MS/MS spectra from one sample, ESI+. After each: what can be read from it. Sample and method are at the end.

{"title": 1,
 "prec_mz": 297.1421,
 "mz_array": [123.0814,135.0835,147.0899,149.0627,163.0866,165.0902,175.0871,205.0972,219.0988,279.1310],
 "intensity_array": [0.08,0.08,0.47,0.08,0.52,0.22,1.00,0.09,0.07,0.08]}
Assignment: Low-mass fragments fit 123.0814 C8H11O+. Formula: undetermined. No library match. RT 3.6 min.

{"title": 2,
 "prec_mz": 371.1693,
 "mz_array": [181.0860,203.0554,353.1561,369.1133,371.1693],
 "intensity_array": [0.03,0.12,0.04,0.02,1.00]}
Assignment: Ion C16H28NaO8+, likely [M+Na]+ of C16H28O8; structure open. This scan alone may not settle the call. Estimated probability 0.87. RT 1.6 min.
Peak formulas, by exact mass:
- 181.0860 = C10H13O3+
- 203.0554 = C8H11O6+
- 371.1693 = precursor

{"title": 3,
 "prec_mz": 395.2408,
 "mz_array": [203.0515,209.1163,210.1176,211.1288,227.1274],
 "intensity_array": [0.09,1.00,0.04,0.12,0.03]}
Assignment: Ion formula probably C20H36NaO6+. Estimated probability 0.81. RT 2.4 min.
Peak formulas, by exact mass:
- 209.1163 = C10H18NaO3+

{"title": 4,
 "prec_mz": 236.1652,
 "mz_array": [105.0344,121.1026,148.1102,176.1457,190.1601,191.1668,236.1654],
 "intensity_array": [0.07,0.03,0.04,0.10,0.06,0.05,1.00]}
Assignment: Ion C14H22NO2+, likely [M+H]+ of C14H21NO2; structure open. Estimated probability 0.83. RT 1.8 min.
Peak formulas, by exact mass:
- 105.0344 = C7H5O+
- 121.1026 = C9H13+
- 190.1601 = C13H20N+ (CH2O2 lost)
- 191.1668 = C13H21N+•
- 236.1654 = precursor

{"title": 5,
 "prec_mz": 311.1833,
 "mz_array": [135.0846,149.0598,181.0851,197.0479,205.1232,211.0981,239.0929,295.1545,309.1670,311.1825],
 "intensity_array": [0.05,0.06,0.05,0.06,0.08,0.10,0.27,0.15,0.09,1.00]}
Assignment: Formula: undetermined. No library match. RT 3.7 min.

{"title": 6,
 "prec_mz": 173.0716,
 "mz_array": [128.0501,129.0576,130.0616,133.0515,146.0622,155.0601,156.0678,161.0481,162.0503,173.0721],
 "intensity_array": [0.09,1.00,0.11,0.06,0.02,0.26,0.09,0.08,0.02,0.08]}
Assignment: Ion formula probably C10H9N2O+. The call may need more than this one scan. Estimated probability 0.83. RT 1.3 min.
Peak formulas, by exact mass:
- 128.0501 = C9H6N+ (CH3NO lost)
- 129.0576 = C9H7N+•
- 155.0601 = C10H7N2+ (H2O lost)
- 173.0721 = precursor
Possible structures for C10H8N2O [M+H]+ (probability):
- 0.07 4-quinolylaldoxime, ON=Cc1ccnc2ccccc12
- 0.04 N-(quinolin-6-ylmethylidene)hydroxylamine, ON=Cc1ccc2ncccc2c1
- 0.89 none of these

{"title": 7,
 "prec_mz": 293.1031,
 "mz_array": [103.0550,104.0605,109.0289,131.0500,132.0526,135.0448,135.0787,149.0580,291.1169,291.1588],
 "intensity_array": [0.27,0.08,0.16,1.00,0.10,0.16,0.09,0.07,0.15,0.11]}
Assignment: Ion C15H17O6+, likely [M+H]+ of C15H16O6; structure open. Estimated probability 0.79. RT 3.9 min.
Peak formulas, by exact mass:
- 103.0550 = C8H7+
- 109.0289 = C6H5O2+
- 131.0500 = C9H7O+
- 135.0448 = C8H7O2+
Possible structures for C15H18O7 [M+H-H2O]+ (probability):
- 0.13 1-O-trans-cinnamoyl-beta-D-glucopyranose, O=C(C=Cc1ccccc1)OC1OC(CO)C(O)C(O)C1O
- 0.04 t-Cinnamoyl glucose, O=C(C=Cc1ccccc1)OCC1OC(O)C(O)C(O)C1O
- 0.83 none of these

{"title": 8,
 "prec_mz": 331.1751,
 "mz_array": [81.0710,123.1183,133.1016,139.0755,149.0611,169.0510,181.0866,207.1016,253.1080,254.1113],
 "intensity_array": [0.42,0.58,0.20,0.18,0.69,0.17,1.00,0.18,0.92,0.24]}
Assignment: Low-mass fragments fit 133.1016 C10H13+. Formula: undetermined. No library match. RT 4.0 min.

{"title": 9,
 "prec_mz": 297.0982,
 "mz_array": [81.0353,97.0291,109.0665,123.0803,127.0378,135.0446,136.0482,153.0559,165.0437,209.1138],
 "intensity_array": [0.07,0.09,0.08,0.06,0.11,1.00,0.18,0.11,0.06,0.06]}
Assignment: Mass differences fit C6H10O5 to 135.0446. Low-mass fragments fit 153.0559 C8H9O3+, 97.0291 C5H5O2+. Formula: undetermined. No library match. RT 2.8 min.

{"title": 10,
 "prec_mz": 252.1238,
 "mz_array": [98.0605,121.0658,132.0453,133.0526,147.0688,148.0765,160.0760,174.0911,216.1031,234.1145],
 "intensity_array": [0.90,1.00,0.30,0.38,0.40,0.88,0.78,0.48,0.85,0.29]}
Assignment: Tentatively 4-[[2-(4-methoxyphenyl)-2-oxoethyl]amino]butanoic acid, COc1ccc(C(=O)CNCCCC(=O)O)cc1 (C13H17NO4, [M+H]+). Estimated probability 0.69. RT 1.6 min.
Peak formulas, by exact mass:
- 98.0605 = C5H8NO+
- 121.0658 = C8H9O+
- 132.0453 = C8H6NO+
- 133.0526 = C8H7NO+•
- 147.0688 = C9H9NO+•
- 148.0765 = C9H10NO+
- 160.0760 = C10H10NO+ (C3H8O3 lost)
- 174.0911 = C11H12NO+ (C2H6O3 lost)
- 216.1031 = C13H14NO2+ (2 H2O lost)
Possible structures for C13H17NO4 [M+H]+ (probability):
- 0.69 4-[[2-(4-methoxyphenyl)-2-oxoethyl]amino]butanoic acid, COc1ccc(C(=O)CNCCCC(=O)O)cc1
- 0.31 none of these

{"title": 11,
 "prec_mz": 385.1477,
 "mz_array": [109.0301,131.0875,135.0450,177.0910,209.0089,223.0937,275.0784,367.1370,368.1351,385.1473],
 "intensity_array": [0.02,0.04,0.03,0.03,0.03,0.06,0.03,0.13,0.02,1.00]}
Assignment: Ion formula probably C16H26NaO9+. RT 3.8 min.

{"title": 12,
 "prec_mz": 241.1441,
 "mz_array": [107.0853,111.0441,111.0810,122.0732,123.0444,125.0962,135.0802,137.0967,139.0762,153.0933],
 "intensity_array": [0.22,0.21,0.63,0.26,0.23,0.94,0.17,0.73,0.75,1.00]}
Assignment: Ion C13H21O4+, likely [M+H]+ of C13H20O4; structure open. Estimated probability 0.95. RT 3.9 min.
Peak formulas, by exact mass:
- 107.0853 = C8H11+
- 111.0441 = C6H7O2+
- 111.0810 = C7H11O+
- 122.0732 = C8H10O+•
- 123.0444 = C7H7O2+
- 125.0962 = C8H13O+
- 135.0802 = C9H11O+
- 137.0967 = C9H13O+
- 139.0762 = C8H11O2+

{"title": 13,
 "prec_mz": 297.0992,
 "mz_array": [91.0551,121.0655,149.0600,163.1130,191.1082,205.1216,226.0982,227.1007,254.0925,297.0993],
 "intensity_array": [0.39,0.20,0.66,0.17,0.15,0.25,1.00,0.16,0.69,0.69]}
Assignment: Mass differences fit HNCO to 254.0925. Low-mass fragments fit 163.1130 C11H15O+, 121.0655 C8H9O+, 91.0551 C7H7+. Possible markers: 91.0551 (benzyl or tropylium). Ranked ion formulas (unconfirmed): C15H13N4O3+ (63% of fragment height). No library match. RT 3.7 min.

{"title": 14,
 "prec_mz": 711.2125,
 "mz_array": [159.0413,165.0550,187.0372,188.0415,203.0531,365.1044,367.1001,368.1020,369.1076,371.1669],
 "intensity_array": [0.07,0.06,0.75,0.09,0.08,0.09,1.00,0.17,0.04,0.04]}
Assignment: Ion formula probably C30H40NaO18+. Estimated probability 0.78. RT 1.5 min.
Peak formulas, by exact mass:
- 165.0550 = C9H9O3+
- 187.0372 = C9H8NaO3+
- 203.0531 = C6H12NaO6+
- 365.1044 = C21H17O6+
- 367.1001 = C15H20NaO9+
- 371.1669 = C25H23O3+

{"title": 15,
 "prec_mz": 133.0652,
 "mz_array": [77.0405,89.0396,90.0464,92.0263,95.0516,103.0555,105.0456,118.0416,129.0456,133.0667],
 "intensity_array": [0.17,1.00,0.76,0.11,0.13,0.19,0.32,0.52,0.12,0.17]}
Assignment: Ion C9H9O+, likely [M+H]+ of C9H8O; structure open. Estimated probability 0.85. RT 4.0 min.
Peak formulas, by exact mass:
- 89.0396 = C7H5+ (C2H4O lost)
- 90.0464 = C7H6+•
- 92.0263 = C6H4O+•
- 103.0555 = C8H7+ (CH2O lost)
- 118.0416 = C8H6O+•
- 133.0667 = precursor
Possible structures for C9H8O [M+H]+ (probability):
- 0.13 1-Eth-1-ynyl-4-methoxybenzene, C#Cc1ccc(OC)cc1
- 0.05 1-ethynyl-3-methoxybenzene, C#Cc1cccc(OC)c1
- 0.03 COc1cc2cc(c1)C=C2 (in silico)
- 0.79 none of these

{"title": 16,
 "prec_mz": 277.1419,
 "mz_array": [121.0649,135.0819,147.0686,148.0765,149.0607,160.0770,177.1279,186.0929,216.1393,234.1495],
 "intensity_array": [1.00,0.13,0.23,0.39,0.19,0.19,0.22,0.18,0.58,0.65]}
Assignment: Low-mass fragments fit 121.0649 C8H9O+. Formula: undetermined. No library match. RT 3.6 min.

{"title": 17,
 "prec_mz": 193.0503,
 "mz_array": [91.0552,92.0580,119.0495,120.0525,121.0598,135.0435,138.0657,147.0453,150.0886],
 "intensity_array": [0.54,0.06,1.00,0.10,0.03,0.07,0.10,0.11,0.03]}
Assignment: Ion C10H9O4+, likely [M+H]+ of C10H8O4; structure open. Estimated probability 0.87. RT 2.3 min.
Peak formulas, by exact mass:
- 91.0552 = C7H7+
- 119.0495 = C8H7O+ (C2H2O3 lost)
- 147.0453 = C9H7O2+ (CH2O2 lost)

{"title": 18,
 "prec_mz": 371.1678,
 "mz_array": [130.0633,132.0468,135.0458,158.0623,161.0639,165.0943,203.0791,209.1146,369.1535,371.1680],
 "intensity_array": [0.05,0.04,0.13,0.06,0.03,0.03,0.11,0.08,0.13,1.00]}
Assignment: Ion formula probably C16H28NaO8+. This scan alone may not settle the call. RT 3.2 min.

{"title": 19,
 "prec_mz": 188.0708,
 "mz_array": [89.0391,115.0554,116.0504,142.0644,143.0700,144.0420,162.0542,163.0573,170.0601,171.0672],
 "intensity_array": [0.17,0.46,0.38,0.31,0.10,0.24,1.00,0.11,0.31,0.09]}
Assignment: Ion formula probably C11H10NO2+. The call may need more than this one scan. RT 1.6 min.

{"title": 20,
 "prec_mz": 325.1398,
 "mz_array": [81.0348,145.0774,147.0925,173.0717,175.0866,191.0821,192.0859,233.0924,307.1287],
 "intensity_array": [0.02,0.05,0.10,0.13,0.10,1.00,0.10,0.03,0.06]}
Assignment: Likely Quinoxalinedione + 2Methyl +, Cc1cc2[nH]c(=O)c(=O)n(CC(O)C(O)C(O)CO)c2cc1C (C15H20N2O6, [M+H]+). Likely class: Diazanaphthalenes. Estimated probability 0.79. RT 3.2 min.
Peak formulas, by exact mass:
- 145.0774 = C9H9N2+
- 147.0925 = C9H11N2+
- 173.0717 = C10H9N2O+
- 175.0866 = C10H11N2O+
- 191.0821 = C10H11N2O2+ (piece *n1c(=O)c(=O)[nH]c2cc(C)c(C)cc21)
Possible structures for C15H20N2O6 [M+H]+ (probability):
- 0.79 Quinoxalinedione + 2Methyl +, Cc1cc2[nH]c(=O)c(=O)n(CC(O)C(O)C(O)CO)c2cc1C
- 0.05 Cc1cc2[nH]c(=O)c(=O)[nH]c2c(CC(O)C(O)C(O)CO)c1C
- 0.16 none of these

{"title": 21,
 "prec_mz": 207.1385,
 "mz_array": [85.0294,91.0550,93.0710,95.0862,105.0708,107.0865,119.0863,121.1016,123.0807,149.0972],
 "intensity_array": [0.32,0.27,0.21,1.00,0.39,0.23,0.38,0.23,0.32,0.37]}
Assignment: Ion C13H19O2+, likely [M+H]+ of C13H18O2; structure open. Estimated probability 0.80. RT 3.4 min.
Peak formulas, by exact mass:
- 85.0294 = C4H5O2+
- 91.0550 = C7H7+
- 93.0710 = C7H9+
- 95.0862 = C7H11+
- 105.0708 = C8H9+
- 107.0865 = C8H11+
- 119.0863 = C9H11+ (C4H8O2 lost)
- 121.1016 = C9H13+ (C4H6O2 lost)
- 123.0807 = C8H11O+ (C5H8O lost)
- 149.0972 = C10H13O+ (C3H6O lost)
Possible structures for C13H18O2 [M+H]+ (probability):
- 0.06 4-Oxo-b-ionone, CC(=O)C=CC1=C(C)C(=O)CCC1(C)C
- 0.04 3,5,5-trimethyl-4-[(E)-3-oxobut-1-enyl]cyclohex-3-en-1-one, CC(=O)C=CC1=C(C)CC(=O)CC1(C)C
- 0.90 none of these

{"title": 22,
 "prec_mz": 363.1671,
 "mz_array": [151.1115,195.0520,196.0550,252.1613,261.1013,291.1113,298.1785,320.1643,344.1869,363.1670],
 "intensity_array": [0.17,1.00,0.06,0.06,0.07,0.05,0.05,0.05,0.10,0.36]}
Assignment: Ranked ion formulas (unconfirmed): C17H23N4O5+ (70% of fragment height). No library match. RT 3.5 min.

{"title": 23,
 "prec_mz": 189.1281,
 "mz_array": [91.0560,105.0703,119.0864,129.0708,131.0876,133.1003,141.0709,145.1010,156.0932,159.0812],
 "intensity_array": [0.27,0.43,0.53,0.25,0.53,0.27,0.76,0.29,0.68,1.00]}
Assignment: Ion formula C13H17O+; adduct and structure open. This scan alone may not settle the call. Estimated probability 0.97. RT 3.7 min.
Peak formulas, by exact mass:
- 105.0703 = C8H9+ (C5H8O lost)
- 119.0864 = C9H11+ (C4H6O lost)
- 129.0708 = C10H9+ (C3H8O lost)
- 141.0709 = C11H9+ (C2H8O lost)
- 145.1010 = C11H13+ (C2H4O lost)
- 156.0932 = C12H12+•
- 159.0812 = C11H11O+ (C2H6 lost)

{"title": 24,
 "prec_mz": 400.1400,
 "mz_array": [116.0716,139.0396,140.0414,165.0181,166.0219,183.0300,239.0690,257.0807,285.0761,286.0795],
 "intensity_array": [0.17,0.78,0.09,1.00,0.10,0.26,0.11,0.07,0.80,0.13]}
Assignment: Ion C21H22NO7+, likely [M+H]+ of C21H21NO7; structure open. Estimated probability 0.88. RT 3.8 min.
Peak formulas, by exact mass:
- 116.0716 = C5H10NO2+
- 139.0396 = C7H7O3+
- 165.0181 = C8H5O4+
- 183.0300 = C8H7O5+
- 285.0761 = C16H13O5+

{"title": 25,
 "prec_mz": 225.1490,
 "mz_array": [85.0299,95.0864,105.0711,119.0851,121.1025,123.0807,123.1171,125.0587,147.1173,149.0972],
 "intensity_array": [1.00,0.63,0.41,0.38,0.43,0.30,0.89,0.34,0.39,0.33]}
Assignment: Ion C13H21O3+, likely [M+H]+ of C13H20O3; structure open. Estimated probability 0.84. RT 3.4 min.
Peak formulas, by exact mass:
- 95.0864 = C7H11+
- 105.0711 = C8H9+
- 119.0851 = C9H11+
- 121.1025 = C9H13+
- 123.0807 = C8H11O+
- 123.1171 = C9H15+
- 147.1173 = C11H15+ (C2H6O3 lost)
- 149.0972 = C10H13O+ (C3H8O2 lost)

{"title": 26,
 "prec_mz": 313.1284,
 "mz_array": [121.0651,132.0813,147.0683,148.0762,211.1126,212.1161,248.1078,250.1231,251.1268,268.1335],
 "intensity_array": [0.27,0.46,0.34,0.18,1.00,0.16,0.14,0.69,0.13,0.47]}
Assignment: Ion formula C15H21O7+; adduct and structure open. This scan alone may not settle the call. Much of the strong signal is not assigned to this ion. RT 4.0 min.

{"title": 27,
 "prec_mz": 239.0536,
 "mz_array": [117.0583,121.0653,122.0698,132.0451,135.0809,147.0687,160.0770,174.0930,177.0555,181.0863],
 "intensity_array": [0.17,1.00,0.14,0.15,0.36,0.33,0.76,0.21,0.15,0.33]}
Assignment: Low-mass fragments fit 135.0809 C9H11O+, 121.0653 C8H9O+. Formula: undetermined. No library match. RT 1.1 min.

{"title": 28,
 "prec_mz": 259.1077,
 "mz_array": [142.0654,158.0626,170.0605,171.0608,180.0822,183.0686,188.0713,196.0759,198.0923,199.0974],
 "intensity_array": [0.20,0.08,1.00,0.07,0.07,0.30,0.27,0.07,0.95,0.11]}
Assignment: Ion C14H15N2O3+, likely [M+H]+ of C14H14N2O3; structure open. Estimated probability 0.83. RT 1.8 min.
Peak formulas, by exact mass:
- 142.0654 = C10H8N+
- 170.0605 = C11H8NO+ (C3H7NO2 lost)
- 180.0822 = C13H10N+ (CH5NO3 lost)
- 183.0686 = C12H9NO+•
- 188.0713 = C11H10NO2+ (C3H5NO lost)
- 196.0759 = C13H10NO+ (CH5NO2 lost)
- 198.0923 = C13H12NO+ (CH3NO2 lost)

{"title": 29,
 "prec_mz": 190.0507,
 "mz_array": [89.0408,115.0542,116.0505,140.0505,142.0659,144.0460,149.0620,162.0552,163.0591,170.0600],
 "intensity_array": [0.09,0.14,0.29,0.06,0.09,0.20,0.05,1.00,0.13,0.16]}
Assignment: Mass differences fit CO to 162.0552, CH2O2 to 144.0460, C2H2O3 to 116.0505. Ranked ion formulas (unconfirmed): C10H8NO3+ (45% of fragment height). The first would be C10H7NO3 as [M+H]+. Under C10H8NO3+: fragments: 162.0552 C9H8NO2+, 144.0460 C9H6NO+, 116.0505 C8H6N+, 115.0542 C9H7+. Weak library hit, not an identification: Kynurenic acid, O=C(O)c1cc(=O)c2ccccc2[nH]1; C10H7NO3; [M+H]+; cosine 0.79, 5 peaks. RT 1.5 min.

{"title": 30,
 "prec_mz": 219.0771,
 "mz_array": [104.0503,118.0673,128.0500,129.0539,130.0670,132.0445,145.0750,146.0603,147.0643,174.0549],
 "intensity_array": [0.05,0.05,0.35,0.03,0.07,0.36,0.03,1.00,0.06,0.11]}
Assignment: Ion C11H11N2O3+, likely [M+H]+ of C11H10N2O3; structure open. Estimated probability 0.85. RT 1.4 min.
Peak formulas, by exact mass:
- 104.0503 = C7H6N+
- 128.0500 = C9H6N+ (C2H5NO3 lost)
- 132.0445 = C8H6NO+ (C3H5NO2 lost)
- 146.0603 = C9H8NO+ (C2H3NO2 lost)
- 174.0549 = C10H8NO2+ (CH3NO lost)

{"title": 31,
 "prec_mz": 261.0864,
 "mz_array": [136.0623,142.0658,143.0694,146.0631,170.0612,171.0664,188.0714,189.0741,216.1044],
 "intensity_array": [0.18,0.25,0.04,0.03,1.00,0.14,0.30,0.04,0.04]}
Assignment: Tentatively O=C(O)C1Cc2c([nH]c3ccccc23)C(C(=O)O)N1 (C13H12N2O4, [M+H]+). Estimated probability 0.58. RT 1.5 min.
Peak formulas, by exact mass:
- 142.0658 = C10H8N+
- 170.0612 = C11H8NO+ (C2H5NO3 lost)
- 188.0714 = C11H10NO2+ (C2H3NO2 lost)
Possible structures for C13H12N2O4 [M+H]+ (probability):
- 0.58 O=C(O)C1Cc2c([nH]c3ccccc23)C(C(=O)O)N1
- 0.42 none of these

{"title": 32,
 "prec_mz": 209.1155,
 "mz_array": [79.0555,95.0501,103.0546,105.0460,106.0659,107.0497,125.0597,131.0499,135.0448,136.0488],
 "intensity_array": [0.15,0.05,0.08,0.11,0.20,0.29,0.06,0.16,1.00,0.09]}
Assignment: Formula: undetermined. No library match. RT 2.9 min.

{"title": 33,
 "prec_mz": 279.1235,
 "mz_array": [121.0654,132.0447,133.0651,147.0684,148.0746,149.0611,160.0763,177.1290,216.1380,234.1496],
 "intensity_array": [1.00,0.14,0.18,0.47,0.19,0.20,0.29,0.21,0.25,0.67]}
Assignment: Ion formula C15H19O5+; adduct and structure open. RT 3.7 min.

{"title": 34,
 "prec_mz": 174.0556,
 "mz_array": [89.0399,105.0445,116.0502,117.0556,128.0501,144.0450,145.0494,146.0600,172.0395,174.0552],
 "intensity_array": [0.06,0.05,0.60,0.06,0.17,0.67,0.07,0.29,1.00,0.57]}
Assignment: Ion C10H8NO2+, likely [M+H]+ of C10H7NO2; structure open. Likely class: Quinolines and derivatives. Estimated probability 0.95. RT 2.1 min.
Peak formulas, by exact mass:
- 89.0399 = C7H5+ (C3H3NO2 lost)
- 116.0502 = C8H6N+ (C2H2O2 lost)
- 128.0501 = C9H6N+ (CH2O2 lost)
- 144.0450 = C9H6NO+ (CH2O lost)
- 146.0600 = C9H8NO+ (CO lost)
- 174.0552 = precursor
Possible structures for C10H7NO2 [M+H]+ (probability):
- 0.46 4-oxo-1H-quinoline-3-carbaldehyde, O=Cc1c[nH]c2ccccc2c1=O
- 0.54 none of these

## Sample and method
Source given for the study: food metagenome
MS platform: maXis
Preparation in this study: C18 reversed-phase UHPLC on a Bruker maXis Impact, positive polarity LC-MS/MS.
Method: maXis Impact C18 RP-UHPLC positive mode
Material: corsican honey
Setting: food
Study: GFOP CMI workshop test data
